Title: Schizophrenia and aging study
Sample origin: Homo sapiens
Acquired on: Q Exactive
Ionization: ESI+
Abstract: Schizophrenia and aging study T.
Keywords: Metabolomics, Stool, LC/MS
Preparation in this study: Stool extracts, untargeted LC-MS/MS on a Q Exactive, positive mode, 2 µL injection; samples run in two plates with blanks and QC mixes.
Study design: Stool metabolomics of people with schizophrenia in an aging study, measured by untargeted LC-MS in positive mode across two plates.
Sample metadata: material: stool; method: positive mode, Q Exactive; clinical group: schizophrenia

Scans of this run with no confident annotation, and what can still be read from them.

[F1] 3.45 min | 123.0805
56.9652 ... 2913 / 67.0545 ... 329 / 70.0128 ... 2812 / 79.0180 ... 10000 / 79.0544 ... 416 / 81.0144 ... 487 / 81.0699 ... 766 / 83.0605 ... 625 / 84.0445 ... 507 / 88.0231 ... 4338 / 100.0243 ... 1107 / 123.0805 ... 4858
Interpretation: Ion C8H11O+, likely [M+H]+ of C8H10O; structure open.

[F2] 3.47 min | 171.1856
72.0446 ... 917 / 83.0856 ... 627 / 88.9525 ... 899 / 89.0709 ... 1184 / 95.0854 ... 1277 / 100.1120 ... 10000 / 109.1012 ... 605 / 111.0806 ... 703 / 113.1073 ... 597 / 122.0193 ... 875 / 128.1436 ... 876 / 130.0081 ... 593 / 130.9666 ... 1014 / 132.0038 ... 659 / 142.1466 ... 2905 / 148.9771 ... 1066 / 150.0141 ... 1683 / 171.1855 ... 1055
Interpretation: Ion C10H23N2+, likely [M+H]+ of C10H22N2; structure open.
Peak formulas, by exact mass: 171.1855 C10H23N2+ precursor | 128.1436 C8H18N+ | 113.1073 C6H13N2+ | 100.1120 C6H14N+ | 83.0856 C6H11+
Possible structures for C10H22N2 [M+H]+ (probability): N,N,N',N'-tetraethylethene-1,2-diamine, CCN(C=CN(CC)CC)CC (0.16) | not listed (0.84)

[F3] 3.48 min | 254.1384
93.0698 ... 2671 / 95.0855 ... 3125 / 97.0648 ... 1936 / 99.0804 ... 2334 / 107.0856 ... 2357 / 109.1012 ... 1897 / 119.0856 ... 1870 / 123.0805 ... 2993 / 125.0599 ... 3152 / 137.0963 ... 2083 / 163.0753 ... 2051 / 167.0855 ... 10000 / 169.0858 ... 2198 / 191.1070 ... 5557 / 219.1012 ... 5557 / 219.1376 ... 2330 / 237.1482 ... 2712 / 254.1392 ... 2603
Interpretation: Ion C13H20NO4+, likely [M+NH4]+ of C13H16O4; structure open.
Peak formulas, by exact mass: 254.1392 C13H20NO4+ precursor | 219.1012 C13H15O3+ | 191.1070 C12H15O2+ | 169.0858 C9H13O3+ | 163.0753 C10H11O2+ | 137.0963 C9H13O+ | 125.0599 C7H9O2+ | 123.0805 C8H11O+ | 119.0856 C9H11+ | 109.1012 C8H13+ | 107.0856 C8H11+ | 99.0804 C6H11O+ | 97.0648 C6H9O+ | 95.0855 C7H11+ | 93.0698 C7H9+
Possible structures for C13H16O4 [M+NH4]+ (probability): Ibuprofen carboxy acid, CC(Cc1ccc(C(C)C(=O)O)cc1)C(=O)O (0.46) | not listed (0.54)

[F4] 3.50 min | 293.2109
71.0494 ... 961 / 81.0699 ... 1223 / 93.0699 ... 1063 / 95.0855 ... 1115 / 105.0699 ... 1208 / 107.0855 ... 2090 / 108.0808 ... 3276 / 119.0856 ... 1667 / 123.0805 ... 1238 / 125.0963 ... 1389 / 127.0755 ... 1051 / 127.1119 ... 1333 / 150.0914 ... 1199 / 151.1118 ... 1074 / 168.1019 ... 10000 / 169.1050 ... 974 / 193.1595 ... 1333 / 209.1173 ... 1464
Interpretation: Ion C18H29O3+, likely [M+H]+ of C18H28O3; structure open.
Peak formulas, by exact mass: 209.1173 C12H17O3+ | 193.1595 C13H21O+ | 151.1118 C10H15O+ | 127.1119 C8H15O+ | 127.0755 C7H11O2+ | 125.0963 C8H13O+ | 123.0805 C8H11O+ | 119.0856 C9H11+ | 107.0855 C8H11+ | 105.0699 C8H9+ | 95.0855 C7H11+ | 93.0699 C7H9+ | 81.0699 C6H9+ | 71.0494 C4H7O+

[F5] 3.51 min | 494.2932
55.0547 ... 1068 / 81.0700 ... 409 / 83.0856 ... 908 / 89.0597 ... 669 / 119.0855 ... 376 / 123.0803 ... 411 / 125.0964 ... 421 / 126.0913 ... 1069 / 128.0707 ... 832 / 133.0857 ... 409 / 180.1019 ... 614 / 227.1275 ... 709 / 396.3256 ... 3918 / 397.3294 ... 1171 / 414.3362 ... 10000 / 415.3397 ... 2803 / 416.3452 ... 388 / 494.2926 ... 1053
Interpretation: Ion C27H44NO5S+, likely [M+H]+ of C27H43NO5S; structure open.
Peak formulas, by exact mass: 494.2926 C27H44NO5S+ precursor | 414.3362 C27H44NO2+ | 396.3256 C27H42NO+ | 227.1275 C12H19O4+ | 180.1019 C10H14NO2+ | 128.0707 C6H10NO2+ | 126.0913 C7H12NO+ | 125.0964 C8H13O+ | 123.0803 C8H11O+ | 83.0856 C6H11+ | 81.0700 C6H9+ | 55.0547 C4H7+

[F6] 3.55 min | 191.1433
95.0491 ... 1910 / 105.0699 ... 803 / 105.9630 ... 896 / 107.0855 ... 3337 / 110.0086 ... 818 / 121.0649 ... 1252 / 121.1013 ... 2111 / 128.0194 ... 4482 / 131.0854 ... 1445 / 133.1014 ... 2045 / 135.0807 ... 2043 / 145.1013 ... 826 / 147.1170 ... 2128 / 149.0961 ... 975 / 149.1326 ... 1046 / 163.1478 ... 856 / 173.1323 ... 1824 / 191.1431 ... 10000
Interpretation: Composition C13H19O+; not identified further.
Peak formulas, by exact mass: 191.1431 C13H19O+ precursor | 173.1323 C13H17+ | 163.1478 C12H19+ | 149.1326 C11H17+ | 149.0961 C10H13O+ | 147.1170 C11H15+ | 145.1013 C11H13+ | 135.0807 C9H11O+ | 133.1014 C10H13+ | 131.0854 C10H11+ | 121.1013 C9H13+ | 121.0649 C8H9O+ | 107.0855 C8H11+ | 105.0699 C8H9+ | 95.0491 C6H7O+
Possible structures (probability): 4-[(E)-but-2-enylidene]-3,5,5-trimethylcyclohex-2-en-1-one, CC=CC=C1C(C)=CC(=O)CC1(C)C as [M+H]+ (0.06) | 4-Oxo-.beta.-isodamascol, C=C(C)C(O)C1=C(C)C(=O)CCC1(C)C as [M+H-H2O]+ (0.04) | CC12C=CC(=O)CC1C(C)(C)C(O)CC2 as [M+H-H2O]+ (0.03) | not listed (0.87)

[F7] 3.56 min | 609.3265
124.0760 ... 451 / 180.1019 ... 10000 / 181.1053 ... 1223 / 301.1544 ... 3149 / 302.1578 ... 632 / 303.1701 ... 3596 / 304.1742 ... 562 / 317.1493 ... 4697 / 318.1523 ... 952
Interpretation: Tentative composition C33H45N4O7+. Likely class: Tetrapyrroles and derivatives.
Peak formulas, by exact mass: 317.1493 C17H21N2O4+ | 303.1701 C17H23N2O3+ | 301.1544 C17H21N2O3+ | 180.1019 C10H14NO2+ | 124.0760 C7H10NO+

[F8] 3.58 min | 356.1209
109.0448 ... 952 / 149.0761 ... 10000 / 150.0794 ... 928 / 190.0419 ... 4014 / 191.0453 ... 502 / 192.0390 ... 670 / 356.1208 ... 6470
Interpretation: Tentative composition C21H20ClFNO+. Likely class: Pyridines and derivatives.
Peak formulas, by exact mass: 356.1208 C21H20ClFNO+ precursor | 190.0419 C11H9ClN+ | 149.0761 C10H10F+ | 109.0448 C7H6F+
Possible structures for C21H20ClFNO [M]+ (probability): OC(CCC[n+]1ccc(-c2ccc(Cl)cc2)cc1)c1ccc(F)cc1 (0.30) | not listed (0.70)

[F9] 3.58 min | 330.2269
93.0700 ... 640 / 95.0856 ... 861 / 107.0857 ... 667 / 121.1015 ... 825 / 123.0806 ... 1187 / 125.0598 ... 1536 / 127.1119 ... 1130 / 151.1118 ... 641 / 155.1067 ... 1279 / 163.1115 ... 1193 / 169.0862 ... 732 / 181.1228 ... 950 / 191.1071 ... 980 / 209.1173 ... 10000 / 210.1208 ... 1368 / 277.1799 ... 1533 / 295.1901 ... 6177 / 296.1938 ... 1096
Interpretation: Ion C17H32NO5+, likely [M+NH4]+ of C17H28O5; structure open.
Peak formulas, by exact mass: 295.1901 C17H27O4+ | 277.1799 C17H25O3+ | 181.1228 C11H17O2+ | 169.0862 C9H13O3+ | 163.1115 C11H15O+ | 155.1067 C9H15O2+ | 151.1118 C10H15O+ | 127.1119 C8H15O+ | 125.0598 C7H9O2+ | 123.0806 C8H11O+ | 121.1015 C9H13+ | 107.0857 C8H11+ | 95.0856 C7H11+ | 93.0700 C7H9+

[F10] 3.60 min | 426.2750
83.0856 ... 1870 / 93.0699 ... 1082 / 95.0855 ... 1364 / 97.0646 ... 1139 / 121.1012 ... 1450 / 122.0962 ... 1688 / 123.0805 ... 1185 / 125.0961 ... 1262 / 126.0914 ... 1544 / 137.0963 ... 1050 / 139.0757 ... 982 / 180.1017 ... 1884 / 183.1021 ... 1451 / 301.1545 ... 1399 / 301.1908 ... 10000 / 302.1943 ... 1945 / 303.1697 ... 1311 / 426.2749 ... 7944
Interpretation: Ranked ion formulas (unconfirmed): C25H36N3O3+ (94% of fragment height). If right, neutral C25H35N3O3, [M+H]+. Assuming C25H36N3O3+: peaks explained: 303.1697 C17H23N2O3+, 301.1908 C18H25N2O2+, 301.1545 C17H21N2O3+, 183.1021 C10H15O3+, 180.1017 C10H14NO2+, 139.0757 C8H11O2+, 137.0963 C9H13O+, 126.0914 C7H12NO+, 125.0961 C8H13O+, 123.0805 C8H11O+, 122.0962 C8H12N+, 121.1012 C9H13+, 97.0646 C6H9O+, 95.0855 C7H11+, 93.0699 C7H9+, 83.0856 C6H11+. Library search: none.

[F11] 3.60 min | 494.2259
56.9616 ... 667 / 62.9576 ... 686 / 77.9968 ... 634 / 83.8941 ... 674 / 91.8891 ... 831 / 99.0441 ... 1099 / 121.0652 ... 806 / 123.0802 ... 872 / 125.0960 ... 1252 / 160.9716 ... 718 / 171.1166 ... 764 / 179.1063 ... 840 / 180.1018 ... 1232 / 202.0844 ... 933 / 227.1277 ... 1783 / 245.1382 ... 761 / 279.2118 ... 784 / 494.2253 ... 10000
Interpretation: Ion C25H33N3NaO6+, likely [M+Na]+ of C25H33N3O6; structure open. Likely class: Tetrapyrroles and derivatives. This ion alone may not settle the call.
Peak formulas, by exact mass: 494.2253 C25H33N3NaO6+ precursor | 245.1382 C12H21O5+ | 227.1277 C12H19O4+ | 202.0844 C10H13NNaO2+ | 180.1018 C10H14NO2+ | 179.1063 C11H15O2+ | 171.1166 C13H15+ | 125.0960 C8H13O+ | 123.0802 C8H11O+ | 121.0652 C8H9O+ | 99.0441 C5H7O2+ | 77.9968 C4NO+

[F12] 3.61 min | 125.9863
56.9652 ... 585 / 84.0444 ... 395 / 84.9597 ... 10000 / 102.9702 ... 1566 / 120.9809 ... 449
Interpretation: Probably not a sample metabolite as such: calcium adduct ion, CaC3H4NO2+.

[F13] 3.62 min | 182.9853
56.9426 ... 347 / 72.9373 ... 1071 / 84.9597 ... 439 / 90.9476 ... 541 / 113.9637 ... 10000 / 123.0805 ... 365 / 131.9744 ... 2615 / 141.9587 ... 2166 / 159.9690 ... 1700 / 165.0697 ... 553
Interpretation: Reads as inorganic or metal-containing ion.

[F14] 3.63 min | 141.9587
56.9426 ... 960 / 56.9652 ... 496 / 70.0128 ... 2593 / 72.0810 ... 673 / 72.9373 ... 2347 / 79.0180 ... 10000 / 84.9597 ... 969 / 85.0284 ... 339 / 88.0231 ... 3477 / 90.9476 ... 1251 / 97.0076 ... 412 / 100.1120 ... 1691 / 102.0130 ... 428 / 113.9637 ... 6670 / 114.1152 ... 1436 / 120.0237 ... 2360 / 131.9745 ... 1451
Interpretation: Probably not a sample metabolite as such: iron adduct ion, FeC3H4NO2+. A better scan would help confirm this.

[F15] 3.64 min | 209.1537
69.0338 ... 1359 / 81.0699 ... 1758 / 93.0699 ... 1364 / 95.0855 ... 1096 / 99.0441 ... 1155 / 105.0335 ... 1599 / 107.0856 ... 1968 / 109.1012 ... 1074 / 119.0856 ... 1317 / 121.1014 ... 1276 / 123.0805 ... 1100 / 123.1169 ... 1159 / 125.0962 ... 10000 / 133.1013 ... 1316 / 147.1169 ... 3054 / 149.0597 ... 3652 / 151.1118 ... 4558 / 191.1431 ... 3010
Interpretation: Ion C13H21O2+, likely [M+H]+ of C13H20O2; structure open.
Peak formulas, by exact mass: 191.1431 C13H19O+ | 151.1118 C10H15O+ | 147.1169 C11H15+ | 133.1013 C10H13+ | 125.0962 C8H13O+ | 123.1169 C9H15+ | 123.0805 C8H11O+ | 121.1014 C9H13+ | 119.0856 C9H11+ | 109.1012 C8H13+ | 107.0856 C8H11+ | 105.0335 C7H5O+ | 99.0441 C5H7O2+ | 95.0855 C7H11+ | 93.0699 C7H9+ | 81.0699 C6H9+ | 69.0338 C4H5O+
Possible structures for C13H20O2 [M+H]+ (probability): CC(=O)C=CC12OC1(C)CCCC2(C)C (0.21) | 3,5,5-trimethyl-4-(3-oxobutyl)cyclohex-2-en-1-one, CC(=O)CCC1C(C)=CC(=O)CC1(C)C (0.09) | not listed (0.70)

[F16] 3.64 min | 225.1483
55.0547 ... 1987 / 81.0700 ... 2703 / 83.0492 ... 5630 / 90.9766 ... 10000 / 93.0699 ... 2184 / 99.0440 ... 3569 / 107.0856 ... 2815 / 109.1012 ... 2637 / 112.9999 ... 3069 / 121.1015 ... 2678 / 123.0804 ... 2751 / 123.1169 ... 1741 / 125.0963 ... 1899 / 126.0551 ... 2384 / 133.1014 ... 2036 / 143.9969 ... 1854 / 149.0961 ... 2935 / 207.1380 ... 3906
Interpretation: Tentative composition C13H21O3+. This ion alone may not settle the call.
Peak formulas, by exact mass: 207.1380 C13H19O2+ | 149.0961 C10H13O+ | 133.1014 C10H13+ | 125.0963 C8H13O+ | 123.1169 C9H15+ | 123.0804 C8H11O+ | 121.1015 C9H13+ | 109.1012 C8H13+ | 107.0856 C8H11+ | 99.0440 C5H7O2+ | 93.0699 C7H9+ | 83.0492 C5H7O+ | 81.0700 C6H9+ | 55.0547 C4H7+

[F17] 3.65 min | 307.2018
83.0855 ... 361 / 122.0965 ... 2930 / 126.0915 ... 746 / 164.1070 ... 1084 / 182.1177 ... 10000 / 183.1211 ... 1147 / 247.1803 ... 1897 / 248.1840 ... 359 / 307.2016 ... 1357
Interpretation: Tentative composition C17H27N2O3+.
Peak formulas, by exact mass: 307.2016 C17H27N2O3+ precursor | 247.1803 C15H23N2O+ | 182.1177 C10H16NO2+ | 164.1070 C10H14NO+ | 126.0915 C7H12NO+ | 122.0965 C8H12N+

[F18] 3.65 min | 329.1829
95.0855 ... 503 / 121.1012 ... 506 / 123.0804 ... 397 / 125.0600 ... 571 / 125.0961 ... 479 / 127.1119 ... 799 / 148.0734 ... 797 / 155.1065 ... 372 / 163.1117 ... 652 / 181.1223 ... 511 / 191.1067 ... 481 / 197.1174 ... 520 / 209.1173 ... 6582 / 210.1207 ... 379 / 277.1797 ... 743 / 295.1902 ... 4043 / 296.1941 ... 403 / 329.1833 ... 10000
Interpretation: Tentative composition C17H26N2NaO3+. A better scan would help confirm this.
Peak formulas, by exact mass: 329.1833 C17H26N2NaO3+ precursor | 277.1797 C17H25O3+ | 209.1173 C12H17O3+ | 197.1174 C11H17O3+ | 191.1067 C12H15O2+ | 181.1223 C11H17O2+ | 163.1117 C11H15O+ | 155.1065 C9H15O2+ | 148.0734 C7H11NNaO+ | 127.1119 C8H15O+ | 125.0961 C8H13O+ | 125.0600 C7H9O2+ | 123.0804 C8H11O+ | 121.1012 C9H13+ | 95.0855 C7H11+

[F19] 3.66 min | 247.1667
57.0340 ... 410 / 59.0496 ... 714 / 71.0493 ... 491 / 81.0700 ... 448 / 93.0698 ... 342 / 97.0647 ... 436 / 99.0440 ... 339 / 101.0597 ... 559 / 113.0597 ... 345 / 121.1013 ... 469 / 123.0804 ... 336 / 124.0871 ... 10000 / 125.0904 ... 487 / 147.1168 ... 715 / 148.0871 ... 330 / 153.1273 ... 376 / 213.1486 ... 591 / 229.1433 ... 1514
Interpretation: Tentative composition C12H19N6+. A better scan would help confirm this.
Peak formulas, by exact mass: 124.0871 C6H10N3+ | 81.0700 C6H9+

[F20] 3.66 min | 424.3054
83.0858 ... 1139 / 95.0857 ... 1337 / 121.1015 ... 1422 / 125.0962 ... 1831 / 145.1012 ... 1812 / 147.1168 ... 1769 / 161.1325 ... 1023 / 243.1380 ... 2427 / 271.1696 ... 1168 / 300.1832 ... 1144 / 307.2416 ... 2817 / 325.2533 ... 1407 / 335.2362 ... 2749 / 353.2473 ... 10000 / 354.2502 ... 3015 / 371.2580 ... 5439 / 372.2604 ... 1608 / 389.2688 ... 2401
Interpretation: Likely 3-alpha-7-beta-12-keto, CC(CCC(=O)O)C1CCC2C3C(O)CC4CC(O)CCC4(C)C3CC(=O)C12C (C24H38O5, [M+NH4]+). Likely class: Steroids and steroid derivatives.
Peak formulas, by exact mass: 389.2688 C24H37O4+ | 371.2580 C24H35O3+ | 353.2473 C24H33O2+ | 335.2362 C24H31O+ | 325.2533 C23H33O+ | 307.2416 C23H31+ | 161.1325 C12H17+ | 147.1168 C11H15+ | 145.1012 C11H13+ | 125.0962 C8H13O+ | 121.1015 C9H13+ | 95.0857 C7H11+ | 83.0858 C6H11+
Possible structures for C24H38O5 [M+NH4]+ (probability): 3-alpha-7-beta-12-keto, CC(CCC(=O)O)C1CCC2C3C(O)CC4CC(O)CCC4(C)C3CC(=O)C12C (0.76) | CC(CCC(=O)O)C1CC(=O)C2C3CCC4CC(O)CCC4(C)C3CC(O)C12C (0.03) | not listed (0.21)

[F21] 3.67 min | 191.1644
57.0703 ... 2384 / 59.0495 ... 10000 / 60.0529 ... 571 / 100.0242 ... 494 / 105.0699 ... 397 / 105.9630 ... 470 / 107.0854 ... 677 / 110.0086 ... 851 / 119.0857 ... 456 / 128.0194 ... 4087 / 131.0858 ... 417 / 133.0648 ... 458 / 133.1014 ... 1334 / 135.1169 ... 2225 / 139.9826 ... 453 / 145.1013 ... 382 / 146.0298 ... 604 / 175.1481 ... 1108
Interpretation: Ion C10H23O3+, likely [M+H]+ of C10H22O3; structure open. Likely class: Organooxygen compounds.
Peak formulas, by exact mass: 107.0854 C8H11+ | 59.0495 C3H7O+ | 57.0703 C4H9+
Possible structures for C10H22O3 [M+H]+ (probability): 1-(1-butoxypropan-2-yloxy)propan-2-ol, CCCCOCC(C)OCC(C)O (0.17) | not listed (0.83)

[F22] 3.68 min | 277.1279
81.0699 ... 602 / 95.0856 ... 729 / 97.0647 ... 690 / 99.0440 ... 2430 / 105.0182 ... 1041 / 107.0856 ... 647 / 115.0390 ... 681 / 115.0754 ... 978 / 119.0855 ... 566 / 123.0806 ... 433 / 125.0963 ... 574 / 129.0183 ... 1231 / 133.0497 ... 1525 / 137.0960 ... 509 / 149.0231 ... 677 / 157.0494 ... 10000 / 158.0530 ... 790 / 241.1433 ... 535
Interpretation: Likely Triethyl citrate, CCOC(=O)CC(O)(CC(=O)OCC)C(=O)OCC or a close isomer (C12H20O7, [M+H]+).
Peak formulas, by exact mass: 157.0494 C7H9O4+ | 149.0231 C8H5O3+ | 137.0960 C9H13O+ | 133.0497 C5H9O4+ | 129.0183 C5H5O4+ | 125.0963 C8H13O+ | 123.0806 C8H11O+ | 119.0855 C9H11+ | 115.0754 C6H11O2+ | 115.0390 C5H7O3+ | 107.0856 C8H11+ | 105.0182 C3H5O4+ | 99.0440 C5H7O2+ | 97.0647 C6H9O+ | 95.0856 C7H11+ | 81.0699 C6H9+
Possible structures for C12H20O7 [M+H]+ (probability): Triethyl citrate, CCOC(=O)CC(O)(CC(=O)OCC)C(=O)OCC (0.36) | not listed (0.64)

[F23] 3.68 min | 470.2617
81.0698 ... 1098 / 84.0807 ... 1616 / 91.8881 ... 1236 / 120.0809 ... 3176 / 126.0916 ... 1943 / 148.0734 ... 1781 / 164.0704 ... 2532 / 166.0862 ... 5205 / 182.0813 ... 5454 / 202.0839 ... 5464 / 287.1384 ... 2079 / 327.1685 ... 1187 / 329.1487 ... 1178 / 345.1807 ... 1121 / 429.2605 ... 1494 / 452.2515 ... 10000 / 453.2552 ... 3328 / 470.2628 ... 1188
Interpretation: Mass differences fit H2O to 452.2515. Low-mass fragments fit 126.0916 C7H12NO+, 120.0809 C8H10N+, 84.0807 C5H10N+, 81.0698 C6H9+. Ranked ion formulas (unconfirmed): C24H37N3NaO5+ (90% of fragment height). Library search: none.

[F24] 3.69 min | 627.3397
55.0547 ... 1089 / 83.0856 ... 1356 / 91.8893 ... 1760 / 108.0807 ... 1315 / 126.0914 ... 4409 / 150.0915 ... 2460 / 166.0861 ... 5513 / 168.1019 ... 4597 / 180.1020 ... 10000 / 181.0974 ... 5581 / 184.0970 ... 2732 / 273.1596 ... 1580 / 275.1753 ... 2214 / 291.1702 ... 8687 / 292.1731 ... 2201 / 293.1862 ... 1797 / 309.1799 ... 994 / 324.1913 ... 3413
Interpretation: Ion C33H47N4O8+, likely [M+H]+ of C33H46N4O8; structure open. Likely class: Tetrapyrroles and derivatives. A better scan would help confirm this.
Peak formulas, by exact mass: 324.1913 C16H26N3O4+ | 309.1799 C16H25N2O4+ | 293.1862 C16H25N2O3+ | 291.1702 C16H23N2O3+ | 275.1753 C16H23N2O2+ | 273.1596 C16H21N2O2+ | 184.0970 C9H14NO3+ | 181.0974 C9H13N2O2+ | 180.1020 C10H14NO2+ | 168.1019 C9H14NO2+ | 166.0861 C9H12NO2+ | 150.0915 C9H12NO+ | 126.0914 C7H12NO+ | 108.0807 C7H10N+ | 83.0856 C6H11+ | 55.0547 C4H7+

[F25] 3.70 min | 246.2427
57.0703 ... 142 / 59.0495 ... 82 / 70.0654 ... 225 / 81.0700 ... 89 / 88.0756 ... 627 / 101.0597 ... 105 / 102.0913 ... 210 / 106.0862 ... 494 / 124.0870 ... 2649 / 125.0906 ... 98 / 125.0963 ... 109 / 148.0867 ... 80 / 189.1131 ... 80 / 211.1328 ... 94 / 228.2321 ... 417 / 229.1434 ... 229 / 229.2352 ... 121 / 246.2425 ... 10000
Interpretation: Composition C14H32NO2+; not identified further.
